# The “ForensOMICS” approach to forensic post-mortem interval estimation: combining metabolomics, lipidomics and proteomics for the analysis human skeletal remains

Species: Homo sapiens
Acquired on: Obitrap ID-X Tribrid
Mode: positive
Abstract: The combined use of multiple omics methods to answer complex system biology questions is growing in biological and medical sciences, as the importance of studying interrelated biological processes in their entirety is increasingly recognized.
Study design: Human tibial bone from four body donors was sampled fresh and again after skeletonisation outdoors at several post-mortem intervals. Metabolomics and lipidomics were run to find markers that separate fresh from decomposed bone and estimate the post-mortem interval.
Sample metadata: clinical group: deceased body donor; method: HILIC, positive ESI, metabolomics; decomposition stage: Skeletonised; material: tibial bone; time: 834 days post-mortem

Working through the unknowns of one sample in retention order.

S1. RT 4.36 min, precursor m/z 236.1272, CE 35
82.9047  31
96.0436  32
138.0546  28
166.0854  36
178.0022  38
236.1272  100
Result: Ion formula probably C13H18NO3+.
Peak formulas, by exact mass: 96.0436 = C5H6NO+ loss of C8H12O2 | 138.0546 = C7H8NO2+ loss of C6H10O | 166.0854 = C9H12NO2+ loss of C4H6O | 236.1272 = C13H18NO3+ (precursor)

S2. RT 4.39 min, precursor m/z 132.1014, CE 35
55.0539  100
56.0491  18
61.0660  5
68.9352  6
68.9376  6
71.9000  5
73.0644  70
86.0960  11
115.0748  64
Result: Tentatively methyl 5-aminopentanoate, COC(=O)CCCCN or a related isomer (C6H13NO2, [M+H]+).
Peak formulas, by exact mass: 55.0539 = C4H7+ loss of C2H7NO2 | 56.0491 = C3H6N+ loss of C3H8O2 | 73.0644 = C4H9O+ loss of C2H5NO | 86.0960 = C5H12N+ loss of CH2O2 | 115.0748 = C6H11O2+ loss of NH3
Structure candidates for C6H13NO2 [M+H]+, most likely first: methyl 5-aminopentanoate, COC(=O)CCCCN (0.67) | not listed (0.33)

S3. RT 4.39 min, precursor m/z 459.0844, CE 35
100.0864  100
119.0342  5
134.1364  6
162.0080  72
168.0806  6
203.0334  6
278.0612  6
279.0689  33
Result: No formula scored well. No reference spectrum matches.

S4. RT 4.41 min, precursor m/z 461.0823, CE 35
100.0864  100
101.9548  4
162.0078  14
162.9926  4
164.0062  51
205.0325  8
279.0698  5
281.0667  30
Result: Tentative formulas, best first: C17H19N4NaO8P+ (score 0.33, explains 77%). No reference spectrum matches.

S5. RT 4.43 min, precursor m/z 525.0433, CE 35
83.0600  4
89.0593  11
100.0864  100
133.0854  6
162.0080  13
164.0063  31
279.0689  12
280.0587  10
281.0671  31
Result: No formula scored well. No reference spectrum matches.

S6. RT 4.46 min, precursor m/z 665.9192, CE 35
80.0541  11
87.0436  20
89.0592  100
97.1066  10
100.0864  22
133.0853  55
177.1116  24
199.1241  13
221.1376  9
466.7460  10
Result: No formula scored well. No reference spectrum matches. The spectrum may be mixed.

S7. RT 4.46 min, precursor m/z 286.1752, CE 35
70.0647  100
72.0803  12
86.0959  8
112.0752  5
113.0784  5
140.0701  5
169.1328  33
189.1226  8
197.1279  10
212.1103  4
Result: Tentatively Pro-Val-Ala, CC(NC(=O)C(NC(=O)C1CCCN1)C(C)C)C(=O)O or a related isomer (C13H23N3O4, [M+H]+). Likely class: Carboxylic acids and derivatives.
Peak formulas, by exact mass: 70.0647 = C4H8N+ | 72.0803 = C4H10N+ | 86.0959 = C5H12N+ | 112.0752 = C6H10NO+ loss of C7H14N2O3 | 140.0701 = C7H10NO2+ loss of C6H14N2O2 | 169.1328 = C9H17N2O+ loss of C4H7NO3 | 189.1226 = C8H17N2O3+ loss of C5H7NO | 197.1279 = C10H17N2O2+ loss of C3H7NO2
Structure candidates for C13H23N3O4 [M+H]+, most likely first: Pro-Val-Ala, CC(NC(=O)C(NC(=O)C1CCCN1)C(C)C)C(=O)O (0.66) | not listed (0.34)

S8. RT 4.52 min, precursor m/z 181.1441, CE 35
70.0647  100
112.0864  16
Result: Likely formula C9H16N4 ([M+H]+, ion C9H17N4+).
Peak formulas, by exact mass: 70.0647 = C4H8N+ loss of C5H9N3 | 112.0864 = C5H10N3+ loss of C4H7N

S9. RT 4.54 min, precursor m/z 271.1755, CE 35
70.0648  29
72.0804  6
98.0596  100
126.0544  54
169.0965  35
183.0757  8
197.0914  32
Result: Ion formula probably C12H23N4O3+. The spectrum may be mixed.
Peak formulas, by exact mass: 70.0648 = C4H8N+ | 72.0804 = C4H10N+ loss of C8H13N3O3 | 98.0596 = C5H8NO+ loss of C7H15N3O2 | 126.0544 = C6H8NO2+ loss of C6H15N3O | 169.0965 = C8H13N2O2+ loss of C4H10N2O | 183.0757 = C8H11N2O3+ loss of C4H12N2 | 197.0914 = C9H13N2O3+ loss of C3H10N2

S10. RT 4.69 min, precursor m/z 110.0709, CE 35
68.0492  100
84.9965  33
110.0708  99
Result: Likely formula C5H7N3 ([M+H]+, ion C5H8N3+). A better scan would help confirm this.
Peak formulas, by exact mass: 68.0492 = C4H6N+ loss of CH2N2 | 110.0708 = C5H8N3+ (precursor)
Structure candidates for C5H7N3 [M+H]+, most likely first: 2-amino-4-methylpyrimidine, Cc1ccnc(N)n1 (0.14) | not listed (0.86)

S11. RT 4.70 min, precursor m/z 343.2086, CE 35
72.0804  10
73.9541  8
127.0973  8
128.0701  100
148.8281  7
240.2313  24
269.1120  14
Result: No formula scored well. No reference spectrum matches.

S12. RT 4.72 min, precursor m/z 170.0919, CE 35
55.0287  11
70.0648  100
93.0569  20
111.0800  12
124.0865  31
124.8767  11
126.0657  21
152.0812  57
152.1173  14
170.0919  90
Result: Likely formula C7H11N3O2 ([M+H]+, ion C7H12N3O2+). The spectrum may be mixed.
Peak formulas, by exact mass: 55.0287 = C2H3N2+ loss of C5H9NO2 | 70.0648 = C4H8N+ loss of C3H4N2O2 | 93.0569 = C6H7N+• | 124.0865 = C6H10N3+ loss of CH2O2 | 126.0657 = C5H8N3O+ loss of C2H4O | 152.0812 = C7H10N3O+ loss of H2O | 170.0919 = C7H12N3O2+ (precursor)

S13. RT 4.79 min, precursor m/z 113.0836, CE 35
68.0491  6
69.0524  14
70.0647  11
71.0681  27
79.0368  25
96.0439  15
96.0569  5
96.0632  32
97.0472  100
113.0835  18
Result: No formula scored well. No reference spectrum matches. The spectrum may be mixed.

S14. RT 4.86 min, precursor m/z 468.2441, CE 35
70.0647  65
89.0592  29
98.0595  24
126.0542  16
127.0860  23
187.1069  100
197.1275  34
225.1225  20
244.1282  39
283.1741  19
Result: Ion formula probably C21H34N5O7+.
Peak formulas, by exact mass: 70.0647 = C4H8N+ | 89.0592 = C4H9O2+ | 98.0595 = C5H8NO+ | 126.0542 = C6H8NO2+ | 127.0860 = C6H11N2O+ | 187.1069 = C8H15N2O3+ | 197.1275 = C10H17N2O2+ | 225.1225 = C11H17N2O3+ | 244.1282 = C10H18N3O4+

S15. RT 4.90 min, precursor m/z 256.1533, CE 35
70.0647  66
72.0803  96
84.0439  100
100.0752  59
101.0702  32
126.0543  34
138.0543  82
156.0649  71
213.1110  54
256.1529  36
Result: Ion formula probably C13H22NO4+.
Peak formulas, by exact mass: 70.0647 = C4H8N+ loss of C9H14O4 | 72.0803 = C4H10N+ loss of C9H12O4 | 84.0439 = C4H6NO+ loss of C9H16O3 | 100.0752 = C5H10NO+ loss of C8H12O3 | 126.0543 = C6H8NO2+ loss of C7H14O2 | 138.0543 = C7H8NO2+ loss of C6H14O2 | 156.0649 = C7H10NO3+ loss of C6H12O | 213.1110 = C11H17O4+ loss of C2H5N | 256.1529 = C13H22NO4+ (precursor)

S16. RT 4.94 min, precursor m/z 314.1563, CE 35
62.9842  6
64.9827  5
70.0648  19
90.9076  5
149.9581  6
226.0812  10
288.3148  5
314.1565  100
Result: Composition C13H25NNaO6+; not identified further. Another ion of the same compound would help confirm this.

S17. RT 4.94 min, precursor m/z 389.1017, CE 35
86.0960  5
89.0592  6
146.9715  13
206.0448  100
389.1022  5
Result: Likely choline sulfate, C[N+](C)(C)CCOS(=O)(=O)[O-] (C5H13NO4S, [2M+Na]+). Likely class: Organic sulfuric acids and derivatives. Another ion of the same compound would help confirm this.
Peak formulas, by exact mass: 86.0960 = C5H12N+ | 89.0592 = C4H9O2+ | 206.0448 = C5H13NNaO4S+ loss of C5H13NO4S | 389.1022 = C10H26N2NaO8S2+ (precursor)

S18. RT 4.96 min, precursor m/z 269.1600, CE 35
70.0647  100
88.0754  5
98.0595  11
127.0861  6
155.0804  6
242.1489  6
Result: Likely formula C12H20N4O3 ([M+H]+, ion C12H21N4O3+).
Peak formulas, by exact mass: 70.0647 = C4H8N+ loss of C8H13N3O3 | 88.0754 = C4H10NO+ loss of C8H11N3O2 | 98.0595 = C5H8NO+ loss of C7H13N3O2 | 127.0861 = C6H11N2O+ loss of C6H10N2O2 | 155.0804 = C7H11N2O2+ loss of C5H10N2O | 242.1489 = C11H20N3O3+ loss of HCN
Structure candidates for C12H20N4O3 [M+H]+, most likely first: NCC(=O)N1CCCC1C(=O)N1CCCC1C(N)=O (0.50) | not listed (0.50)

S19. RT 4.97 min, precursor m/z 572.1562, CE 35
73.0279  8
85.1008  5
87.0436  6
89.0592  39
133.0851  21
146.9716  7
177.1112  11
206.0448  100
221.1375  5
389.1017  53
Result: No formula scored well. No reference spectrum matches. The spectrum may be mixed.

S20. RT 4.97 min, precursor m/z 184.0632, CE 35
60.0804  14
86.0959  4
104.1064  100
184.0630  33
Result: Likely choline sulfate, C[N+](C)(C)CCOS(=O)(=O)[O-] (C5H13NO4S, [M+H]+). Likely class: Organic sulfuric acids and derivatives.
Peak formulas, by exact mass: 60.0804 = C3H10N+ protonated trimethylamine | 86.0959 = C5H12N+ loss of H2O4S | 104.1064 = C5H14NO+ choline | 184.0630 = C5H14NO4S+ (precursor)
Structure candidates for C5H13NO4S [M+H]+, most likely first: choline sulfate, C[N+](C)(C)CCOS(=O)(=O)[O-] (0.82) | not listed (0.18)

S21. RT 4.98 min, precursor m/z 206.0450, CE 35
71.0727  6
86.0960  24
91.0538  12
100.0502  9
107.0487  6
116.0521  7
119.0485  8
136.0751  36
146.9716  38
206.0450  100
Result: Likely choline sulfate, C[N+](C)(C)CCOS(=O)(=O)[O-] (C5H13NO4S, [M+Na]+). A better scan would help confirm this.
Peak formulas, by exact mass: 86.0960 = C5H12N+ loss of HNaO4S | 146.9716 = C2H4NaO4S+ loss of C3H9N | 206.0450 = C5H13NNaO4S+ (precursor)
Structure candidates for C5H13NO4S [M+Na]+, most likely first: choline sulfate, C[N+](C)(C)CCOS(=O)(=O)[O-] (0.75) | not listed (0.25)

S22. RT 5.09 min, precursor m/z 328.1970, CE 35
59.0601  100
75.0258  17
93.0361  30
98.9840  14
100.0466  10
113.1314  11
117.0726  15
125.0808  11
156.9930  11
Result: Ion formula probably C14H26N5O4+. Another ion of the same compound would help confirm this. The spectrum may be mixed.
Peak formulas, by exact mass: 59.0601 = C2H7N2+ | 113.1314 = C8H17+ | 125.0808 = C5H9N4+

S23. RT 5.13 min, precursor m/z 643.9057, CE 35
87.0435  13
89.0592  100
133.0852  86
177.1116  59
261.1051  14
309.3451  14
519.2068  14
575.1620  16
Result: No formula scored well. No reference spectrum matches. The spectrum may be mixed.

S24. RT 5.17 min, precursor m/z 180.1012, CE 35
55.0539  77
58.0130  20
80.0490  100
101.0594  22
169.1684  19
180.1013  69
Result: Likely formula C10H13NO2 ([M+H]+, ion C10H14NO2+).
Peak formulas, by exact mass: 55.0539 = C4H7+ loss of C6H7NO2 | 80.0490 = C5H6N+ loss of C5H8O2 | 101.0594 = C5H9O2+ loss of C5H5N | 180.1013 = C10H14NO2+ (precursor)

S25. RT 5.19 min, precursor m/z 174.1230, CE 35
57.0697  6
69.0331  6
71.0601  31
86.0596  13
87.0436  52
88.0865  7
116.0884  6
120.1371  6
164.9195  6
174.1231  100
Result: Likely formula C7H15N3O2 ([M+H]+, ion C7H16N3O2+). Likely class: Carboxylic acids and derivatives.
Peak formulas, by exact mass: 57.0697 = C4H9+ loss of C3H7N3O2 | 69.0331 = C4H5O+ loss of C3H11N3O | 71.0601 = C3H7N2+ loss of C4H9NO2 | 86.0596 = C4H8NO+ loss of C3H8N2O | 87.0436 = C4H7O2+ loss of C3H9N3 | 88.0865 = C3H10N3+ loss of C4H6O2 | 174.1231 = C7H16N3O2+ (precursor)
Structure candidates for C7H15N3O2 [M+H]+, most likely first: 4-[[amino(dimethylamino)methylidene]amino]butanoic acid, CN(C)C(N)=NCCCC(=O)O (0.07) | CN=C(NC)NCCCC(=O)O (in silico) (0.03) | not listed (0.90)

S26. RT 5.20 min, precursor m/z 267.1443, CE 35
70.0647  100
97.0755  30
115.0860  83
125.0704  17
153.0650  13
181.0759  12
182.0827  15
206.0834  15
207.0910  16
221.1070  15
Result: Likely formula C12H18N4O3 ([M+H]+, ion C12H19N4O3+). Likely class: Carboxylic acids and derivatives.
Peak formulas, by exact mass: 70.0647 = C4H8N+ loss of C8H11N3O3 | 97.0755 = C5H9N2+ loss of C7H10N2O3 | 115.0860 = C5H11N2O+ loss of C7H8N2O2 | 125.0704 = C6H9N2O+ loss of C6H10N2O2 | 153.0650 = C7H9N2O2+ loss of C5H10N2O

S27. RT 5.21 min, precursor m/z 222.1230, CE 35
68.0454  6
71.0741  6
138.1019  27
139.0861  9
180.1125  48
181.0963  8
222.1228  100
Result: Likely formula C11H15N3O2 ([M+H]+, ion C11H16N3O2+).
Peak formulas, by exact mass: 138.1019 = C7H12N3+ loss of C4H4O2 | 139.0861 = C7H11N2O+ loss of C4H5NO | 180.1125 = C9H14N3O+ loss of C2H2O | 181.0963 = C9H13N2O2+ loss of C2H3N | 222.1228 = C11H16N3O2+ (precursor)
Structure candidates for C11H15N3O2 [M+H]+, most likely first: N-(5-acetamido-2,6-dimethyl-3-pyridinyl)acetamide, CC(=O)Nc1cc(NC(C)=O)c(C)nc1C (0.05) | N-[[6-(acetamidomethyl)-2-pyridinyl]methyl]acetamide, CC(=O)NCc1cccc(CNC(C)=O)n1 (0.04) | N-(6-acetamido-4-ethyl-2-pyridinyl)acetamide, CCc1cc(NC(C)=O)nc(NC(C)=O)c1 (0.03) | not listed (0.88)

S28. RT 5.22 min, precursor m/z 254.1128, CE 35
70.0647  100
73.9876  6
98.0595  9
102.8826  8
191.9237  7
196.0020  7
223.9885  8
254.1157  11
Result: Ion formula probably C11H16N3O4+.
Peak formulas, by exact mass: 70.0647 = C4H8N+ loss of C7H8N2O4 | 73.9876 = CNO3+ loss of C10H16N2O | 98.0595 = C5H8NO+ loss of C6H8N2O3

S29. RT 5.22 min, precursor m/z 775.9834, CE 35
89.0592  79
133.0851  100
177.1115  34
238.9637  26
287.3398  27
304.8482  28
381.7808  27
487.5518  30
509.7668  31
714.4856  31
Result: No formula scored well. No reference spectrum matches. The spectrum may be mixed.

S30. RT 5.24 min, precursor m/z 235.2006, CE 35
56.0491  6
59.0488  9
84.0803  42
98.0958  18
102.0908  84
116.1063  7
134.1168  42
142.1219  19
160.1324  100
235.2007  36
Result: Tentatively 1-[2-[bis(2-hydroxypropyl)amino]ethylamino]propan-2-ol, CC(O)CNCCN(CC(C)O)CC(C)O (C11H26N2O3, [M+H]+).
Peak formulas, by exact mass: 56.0491 = C3H6N+ loss of C8H21NO3 | 59.0488 = C3H7O+ loss of C8H20N2O2 | 84.0803 = C5H10N+ loss of C6H17NO3 | 98.0958 = C6H12N+ loss of C5H15NO3 | 102.0908 = C5H12NO+ loss of C6H15NO2 | 116.1063 = C6H14NO+ loss of C5H13NO2 | 134.1168 = C6H16NO2+ loss of C5H11NO | 142.1219 = C8H16NO+ loss of C3H11NO2 | 160.1324 = C8H18NO2+ loss of C3H9NO | 235.2007 = C11H27N2O3+ (precursor)
Structure candidates for C11H26N2O3 [M+H]+, most likely first: 1-[2-[bis(2-hydroxypropyl)amino]ethylamino]propan-2-ol, CC(O)CNCCN(CC(C)O)CC(C)O (0.60) | not listed (0.40)

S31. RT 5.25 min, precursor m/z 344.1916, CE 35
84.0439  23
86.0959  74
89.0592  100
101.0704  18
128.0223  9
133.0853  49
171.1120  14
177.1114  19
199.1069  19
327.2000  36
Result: No formula scored well. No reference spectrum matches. The spectrum may be mixed.

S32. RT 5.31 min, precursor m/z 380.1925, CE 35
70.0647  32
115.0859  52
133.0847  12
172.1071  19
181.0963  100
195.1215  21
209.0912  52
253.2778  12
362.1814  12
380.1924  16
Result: Losses from the precursor: H2O to 362.1814. No formula scored well. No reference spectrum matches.

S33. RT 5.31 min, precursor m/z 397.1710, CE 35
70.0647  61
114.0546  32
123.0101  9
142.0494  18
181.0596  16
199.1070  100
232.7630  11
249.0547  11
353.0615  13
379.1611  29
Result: Ion formula probably C17H25N4O7+.
Peak formulas, by exact mass: 70.0647 = C4H8N+ | 114.0546 = C5H8NO2+ | 142.0494 = C6H8NO3+ | 181.0596 = C8H9N2O3+ | 199.1070 = C9H15N2O3+ loss of C8H10N2O4

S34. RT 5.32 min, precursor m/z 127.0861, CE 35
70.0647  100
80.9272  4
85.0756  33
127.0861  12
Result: Likely formula C6H10N2O ([M+H]+, ion C6H11N2O+).
Peak formulas, by exact mass: 70.0647 = C4H8N+ loss of C2H3NO | 85.0756 = C4H9N2+ loss of C2H2O | 127.0861 = C6H11N2O+ (precursor)
Structure candidates for C6H10N2O [M+H]+, most likely first: 4-Morpholineacetonitrile, N#CCN1CCOCC1 (0.15) | not listed (0.85)
